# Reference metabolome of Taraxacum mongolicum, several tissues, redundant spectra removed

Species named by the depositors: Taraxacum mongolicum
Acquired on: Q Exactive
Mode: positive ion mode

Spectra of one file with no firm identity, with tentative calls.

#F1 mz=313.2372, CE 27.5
[257.045,1000]
[279.052,989]
[81.071,970] [C6H9+]
[93.070,968] [C7H9+]
[67.055,888] [C5H7+]
[79.055,773] [C6H7+]
[69.071,772] [C5H9+]
[277.217,760] [C18H29O2+ loss of 2 H2O]
[95.086,737] [C7H11+]
[135.117,593] [C10H15+]
[55.055,580] [C4H7+]
[121.101,512] [C9H13+]
[123.080,508] [C8H11O+]
[107.086,454] [C8H11+]
[109.101,436] [C8H13+]
[91.055,424] [C7H7+]
[119.086,389] [C9H11+]
[295.226,388]
Call: The ion is C18H33O4+. (p = 0.99)

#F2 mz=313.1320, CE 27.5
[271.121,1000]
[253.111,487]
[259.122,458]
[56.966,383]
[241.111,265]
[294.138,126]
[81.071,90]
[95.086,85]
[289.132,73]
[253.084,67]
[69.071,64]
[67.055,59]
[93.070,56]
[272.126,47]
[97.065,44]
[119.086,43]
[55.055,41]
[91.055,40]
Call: Neutral losses: C2H2O to 271.121, C2H4O2 to 253.111. Low-mass fragments fit 95.086 C7H11+, 93.070 C7H9+.

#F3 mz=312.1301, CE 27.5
[180.088,1000] [C7H10N5O+ (piece *n1cnc2c(=O)[nH]c(N(C)C)nc21)]
[110.035,40] [C4H4N3O+]
[137.082,25]
[153.041,24]
[70.066,23]
Call: [M+H]+ of C12H17N5O5, probably N2,N2-Dimethylguanosine, CN(C)c1nc2c(ncn2C2OC(CO)C(O)C2O)c(=O)[nH]1. Class: Purine nucleosides. (p = 0.87).
Ranked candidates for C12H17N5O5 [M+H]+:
  N2,N2-Dimethylguanosine, CN(C)c1nc2c(ncn2C2OC(CO)C(O)C2O)c(=O)[nH]1 0.87
  other 0.13
